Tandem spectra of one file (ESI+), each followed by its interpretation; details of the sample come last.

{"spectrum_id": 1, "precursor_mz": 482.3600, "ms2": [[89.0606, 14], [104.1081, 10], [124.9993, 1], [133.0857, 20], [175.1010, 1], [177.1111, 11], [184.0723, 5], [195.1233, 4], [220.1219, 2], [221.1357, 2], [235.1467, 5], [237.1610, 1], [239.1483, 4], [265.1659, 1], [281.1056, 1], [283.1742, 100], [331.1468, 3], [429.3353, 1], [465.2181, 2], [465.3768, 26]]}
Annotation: Best ion formula, uncertain: C24H53NO6P+. Observed at 115 s.

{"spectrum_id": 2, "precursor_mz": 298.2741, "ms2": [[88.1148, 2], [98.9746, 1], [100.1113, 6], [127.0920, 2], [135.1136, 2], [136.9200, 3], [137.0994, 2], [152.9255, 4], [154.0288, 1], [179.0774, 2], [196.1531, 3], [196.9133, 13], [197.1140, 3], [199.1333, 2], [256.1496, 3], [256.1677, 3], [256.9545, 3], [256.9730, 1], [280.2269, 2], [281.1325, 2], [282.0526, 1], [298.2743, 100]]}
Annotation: Best ion formula, uncertain: C18H36NO2+. Observed at 111 s.

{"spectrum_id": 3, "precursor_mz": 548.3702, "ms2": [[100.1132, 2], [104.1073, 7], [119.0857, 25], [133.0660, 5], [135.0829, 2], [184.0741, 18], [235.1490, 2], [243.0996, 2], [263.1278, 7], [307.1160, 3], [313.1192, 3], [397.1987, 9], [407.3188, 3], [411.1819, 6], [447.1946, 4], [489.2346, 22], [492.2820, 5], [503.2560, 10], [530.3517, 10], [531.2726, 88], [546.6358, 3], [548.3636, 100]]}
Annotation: Fragments with one fitting formula: 119.0857 C9H11+, 104.1073 C5H14NO+. Observed at 115 s.

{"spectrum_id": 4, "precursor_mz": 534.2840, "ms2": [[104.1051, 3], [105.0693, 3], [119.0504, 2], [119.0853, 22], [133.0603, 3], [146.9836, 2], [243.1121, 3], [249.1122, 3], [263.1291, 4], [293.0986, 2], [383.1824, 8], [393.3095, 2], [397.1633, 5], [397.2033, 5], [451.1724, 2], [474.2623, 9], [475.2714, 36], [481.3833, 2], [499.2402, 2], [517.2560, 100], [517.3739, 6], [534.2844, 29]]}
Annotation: Fragments with one fitting formula: 119.0853 C9H11+. Observed at 112 s.

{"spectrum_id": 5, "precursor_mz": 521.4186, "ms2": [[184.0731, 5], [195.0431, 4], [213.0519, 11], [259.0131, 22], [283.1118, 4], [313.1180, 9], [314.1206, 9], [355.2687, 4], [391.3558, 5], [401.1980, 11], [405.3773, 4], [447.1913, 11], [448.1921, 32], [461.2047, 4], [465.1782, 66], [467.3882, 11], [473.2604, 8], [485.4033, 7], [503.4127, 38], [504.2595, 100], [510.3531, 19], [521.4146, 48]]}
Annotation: Best ion formula, uncertain: C32H57O5+. Some main peaks are unassigned, so the spectrum may be mixed. Observed at 115 s.

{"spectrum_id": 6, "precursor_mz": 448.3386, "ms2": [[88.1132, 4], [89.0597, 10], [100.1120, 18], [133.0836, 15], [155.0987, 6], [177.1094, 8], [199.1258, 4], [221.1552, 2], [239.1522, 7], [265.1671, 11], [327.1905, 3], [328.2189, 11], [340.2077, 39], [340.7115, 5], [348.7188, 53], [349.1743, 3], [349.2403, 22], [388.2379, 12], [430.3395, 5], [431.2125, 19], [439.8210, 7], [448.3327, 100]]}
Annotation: Fragments with one fitting formula: 100.1120 C6H14N+, 89.0597 C4H9O2+, 88.1132 C5H14N+. Observed at 104 s.

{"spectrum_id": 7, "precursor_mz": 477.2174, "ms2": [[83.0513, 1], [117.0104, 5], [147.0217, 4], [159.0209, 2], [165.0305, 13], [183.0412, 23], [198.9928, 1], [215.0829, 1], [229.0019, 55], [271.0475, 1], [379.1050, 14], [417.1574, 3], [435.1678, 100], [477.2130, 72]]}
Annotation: Best ion formula, uncertain: C22H39O7P2+. (p = 0.74). Observed at 102 s.
Peaks:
- 477.2130 precursor
- 435.1678 C19H33O7P2+ (loss of C3H6)
- 379.1050 C15H25O7P2+ (loss of C7H14)
- 229.0019 C5H11O6P2+
- 165.0305 C5H10O4P+
- 147.0217 C5H8O3P+

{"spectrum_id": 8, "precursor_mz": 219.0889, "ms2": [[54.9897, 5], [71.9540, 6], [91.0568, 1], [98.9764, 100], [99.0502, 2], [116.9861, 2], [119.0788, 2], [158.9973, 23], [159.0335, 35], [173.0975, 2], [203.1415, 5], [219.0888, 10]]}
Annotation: Likely metal adduct ion. (p = 0.71). Observed at 114 s.

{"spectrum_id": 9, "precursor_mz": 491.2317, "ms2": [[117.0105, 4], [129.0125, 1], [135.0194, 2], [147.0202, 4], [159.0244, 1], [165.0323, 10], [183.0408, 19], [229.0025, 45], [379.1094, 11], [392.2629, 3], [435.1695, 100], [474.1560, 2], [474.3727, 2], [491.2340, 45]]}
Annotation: Best ion formula, uncertain: C23H41O7P2+. (p = 0.59). Observed at 104 s.
Peaks:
- 491.2340 precursor
- 435.1695 C19H33O7P2+ (loss of C4H8)
- 379.1094 C15H25O7P2+ (loss of C8H16)
- 229.0025 C5H11O6P2+
- 165.0323 C5H10O4P+
- 147.0202 C5H8O3P+

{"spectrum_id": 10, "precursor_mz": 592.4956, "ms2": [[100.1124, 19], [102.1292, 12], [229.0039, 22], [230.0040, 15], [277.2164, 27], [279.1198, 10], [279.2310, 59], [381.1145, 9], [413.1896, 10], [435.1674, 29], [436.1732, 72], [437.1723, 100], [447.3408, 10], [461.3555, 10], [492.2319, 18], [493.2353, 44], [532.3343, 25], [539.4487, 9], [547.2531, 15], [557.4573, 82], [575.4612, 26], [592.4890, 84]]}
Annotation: Best ion formula, uncertain: C36H66NO5+. Observed at 106 s.

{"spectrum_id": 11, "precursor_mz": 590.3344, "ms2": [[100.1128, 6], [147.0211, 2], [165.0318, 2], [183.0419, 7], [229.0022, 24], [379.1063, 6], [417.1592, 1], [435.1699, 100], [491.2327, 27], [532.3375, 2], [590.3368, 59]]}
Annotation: Fragments with one fitting formula: 100.1128 C6H14N+. Tentative formulas, best first: C29H54NO7P2+ 0.20. Observed at 110 s.

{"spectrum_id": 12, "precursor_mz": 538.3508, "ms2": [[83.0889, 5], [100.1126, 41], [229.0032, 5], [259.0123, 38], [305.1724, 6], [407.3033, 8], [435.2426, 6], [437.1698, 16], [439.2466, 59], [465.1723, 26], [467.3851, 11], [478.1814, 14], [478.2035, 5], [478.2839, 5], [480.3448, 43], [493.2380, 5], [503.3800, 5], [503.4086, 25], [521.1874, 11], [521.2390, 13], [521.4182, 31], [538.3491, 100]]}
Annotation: Fragments with one fitting formula: 100.1126 C6H14N+. Observed at 112 s.

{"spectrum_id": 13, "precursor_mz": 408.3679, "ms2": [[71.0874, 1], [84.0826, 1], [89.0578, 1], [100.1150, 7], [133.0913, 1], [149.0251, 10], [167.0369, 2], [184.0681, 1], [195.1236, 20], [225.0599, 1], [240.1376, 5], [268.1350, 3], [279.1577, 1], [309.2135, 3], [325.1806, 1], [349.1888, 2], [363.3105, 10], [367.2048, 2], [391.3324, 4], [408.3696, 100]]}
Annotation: The ion is C22H50NO5+. A better scan would help confirm this. Observed at 103 s.

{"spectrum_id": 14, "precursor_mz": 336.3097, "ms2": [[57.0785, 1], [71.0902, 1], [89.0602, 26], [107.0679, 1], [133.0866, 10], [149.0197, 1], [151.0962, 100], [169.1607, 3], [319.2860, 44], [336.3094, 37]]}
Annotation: [M+NH4]+ of C18H38O4; probably Triethylene Glycol Monododecyl Ether, CCCCCCCCCCCCOCCOCCOCCO or a near isomer. Class: Organooxygen compounds. (p = 0.80). Observed at 109 s.
Structure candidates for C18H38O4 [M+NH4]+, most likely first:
- 80% Triethylene Glycol Monododecyl Ether, CCCCCCCCCCCCOCCOCCOCCO
- 3% 2-[2-[2-(10-methylundecoxy)ethoxy]ethoxy]ethanol, CC(C)CCCCCCCCCOCCOCCOCCO
- 17% none of these
Peaks:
- 336.3094 precursor
- 319.2860 C18H39O4+ (loss of NH3)
- 151.0962 C6H15O4+ (loss of C12H27N)

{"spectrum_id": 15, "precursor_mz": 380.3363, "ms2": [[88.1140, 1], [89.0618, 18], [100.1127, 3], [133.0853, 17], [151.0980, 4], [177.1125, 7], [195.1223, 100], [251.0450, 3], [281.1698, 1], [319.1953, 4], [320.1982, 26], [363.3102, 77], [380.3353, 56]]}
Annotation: [M+NH4]+ of C20H42O5; probably 3,6,9,12-Tetraoxatetracosan-1-ol, CCCCCCCCCCCCOCCOCCOCCOCCO or a near isomer. Class: Organooxygen compounds. (p = 0.78). Observed at 109 s.
Structure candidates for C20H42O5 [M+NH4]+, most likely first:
- 78% 3,6,9,12-Tetraoxatetracosan-1-ol, CCCCCCCCCCCCOCCOCCOCCOCCO
- 4% 2-[2-[2-[2-(3-methylundecoxy)ethoxy]ethoxy]ethoxy]ethanol, CCCCCCCCC(C)CCOCCOCCOCCOCCO
- 18% none of these
Peaks:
- 380.3353 precursor
- 363.3102 C20H43O5+ (loss of NH3)
- 195.1223 C8H19O5+ (loss of C12H27N)

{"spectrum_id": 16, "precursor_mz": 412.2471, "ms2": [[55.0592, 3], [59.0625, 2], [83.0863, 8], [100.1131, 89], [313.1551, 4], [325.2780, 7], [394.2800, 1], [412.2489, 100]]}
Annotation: Fragments with one fitting formula: 100.1131 C6H14N+, 83.0863 C6H11+. Observed at 114 s.

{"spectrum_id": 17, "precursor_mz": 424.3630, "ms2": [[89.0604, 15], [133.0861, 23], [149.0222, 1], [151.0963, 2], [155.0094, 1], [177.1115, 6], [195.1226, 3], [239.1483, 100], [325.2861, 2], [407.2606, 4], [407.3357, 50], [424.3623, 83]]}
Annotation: [M+NH4]+ of C22H46O6; probably Laureth-5, CCCCCCCCCCCCOCCOCCOCCOCCOCCO or a near isomer. Class: Organooxygen compounds. (p = 0.78). Observed at 101 s.
Structure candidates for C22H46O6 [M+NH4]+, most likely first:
- 78% Laureth-5, CCCCCCCCCCCCOCCOCCOCCOCCOCCO
- 4% CCCCCCCCCCC(C)OCCOCCOCCOCCOCCO
- 18% none of these
Peaks:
- 424.3623 precursor
- 407.3357 C22H47O6+ (loss of NH3)
- 239.1483 C10H23O6+ (loss of C12H27N)

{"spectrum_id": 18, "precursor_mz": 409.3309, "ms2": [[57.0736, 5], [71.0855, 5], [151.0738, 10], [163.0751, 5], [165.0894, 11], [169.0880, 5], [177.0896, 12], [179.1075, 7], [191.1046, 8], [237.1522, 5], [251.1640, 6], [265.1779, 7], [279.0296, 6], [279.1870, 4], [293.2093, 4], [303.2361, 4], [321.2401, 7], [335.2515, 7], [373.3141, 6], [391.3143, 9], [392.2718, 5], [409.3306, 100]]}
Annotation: Best ion formula, uncertain: C25H45O4+. A better scan would help confirm this. Observed at 114 s.

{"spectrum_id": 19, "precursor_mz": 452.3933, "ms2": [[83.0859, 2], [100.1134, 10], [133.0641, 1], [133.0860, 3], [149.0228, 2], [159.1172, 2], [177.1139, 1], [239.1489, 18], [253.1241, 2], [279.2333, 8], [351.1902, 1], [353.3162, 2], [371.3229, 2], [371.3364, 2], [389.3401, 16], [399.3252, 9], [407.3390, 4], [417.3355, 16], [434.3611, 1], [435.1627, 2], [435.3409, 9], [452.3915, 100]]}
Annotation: Tentatively CCCCCCCCCCCCCCOCCOCCOCCOCCOCCO or a related isomer (C24H50O6, [M+NH4]+). Observed at 101 s.

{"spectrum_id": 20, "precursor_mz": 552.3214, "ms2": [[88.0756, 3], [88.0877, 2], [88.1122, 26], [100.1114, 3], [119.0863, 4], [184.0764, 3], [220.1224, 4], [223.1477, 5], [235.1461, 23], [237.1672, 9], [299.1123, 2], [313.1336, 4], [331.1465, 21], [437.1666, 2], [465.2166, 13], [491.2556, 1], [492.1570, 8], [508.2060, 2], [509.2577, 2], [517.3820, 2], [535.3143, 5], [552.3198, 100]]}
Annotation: Fragments with one fitting formula: 119.0863 C9H11+, 100.1114 C6H14N+, 88.1122 C5H14N+, 88.0877 C3H10N3+, 88.0756 C4H10NO+. Observed at 110 s.

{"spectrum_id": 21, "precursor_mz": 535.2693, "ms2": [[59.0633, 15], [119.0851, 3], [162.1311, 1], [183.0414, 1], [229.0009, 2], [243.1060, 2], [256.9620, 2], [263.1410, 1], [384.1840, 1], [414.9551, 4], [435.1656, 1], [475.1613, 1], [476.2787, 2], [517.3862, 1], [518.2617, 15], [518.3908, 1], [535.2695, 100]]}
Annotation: Best ion formula, uncertain: C30H40NaO7+. A better scan would help confirm this. Observed at 106 s.

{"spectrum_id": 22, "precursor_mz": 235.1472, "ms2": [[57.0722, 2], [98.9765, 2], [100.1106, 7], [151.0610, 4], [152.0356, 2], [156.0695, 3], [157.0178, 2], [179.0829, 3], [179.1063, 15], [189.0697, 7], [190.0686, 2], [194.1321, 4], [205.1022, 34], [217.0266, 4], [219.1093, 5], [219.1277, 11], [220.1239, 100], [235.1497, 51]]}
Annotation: Best ion formula, uncertain: C18H19+. Possibly formed in the source. (p = 0.90). Observed at 109 s.
Peaks:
- 235.1497 precursor
- 220.1239 C17H16+•
- 205.1022 C16H13+ (loss of C2H6)

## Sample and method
Sample origin: Homo sapiens
Study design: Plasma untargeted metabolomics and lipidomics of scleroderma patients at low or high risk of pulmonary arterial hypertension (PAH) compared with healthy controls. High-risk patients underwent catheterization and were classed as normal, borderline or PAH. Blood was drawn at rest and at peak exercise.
Clinical group: healthy control
Material: plasma
Treatment: peak exercise
Method: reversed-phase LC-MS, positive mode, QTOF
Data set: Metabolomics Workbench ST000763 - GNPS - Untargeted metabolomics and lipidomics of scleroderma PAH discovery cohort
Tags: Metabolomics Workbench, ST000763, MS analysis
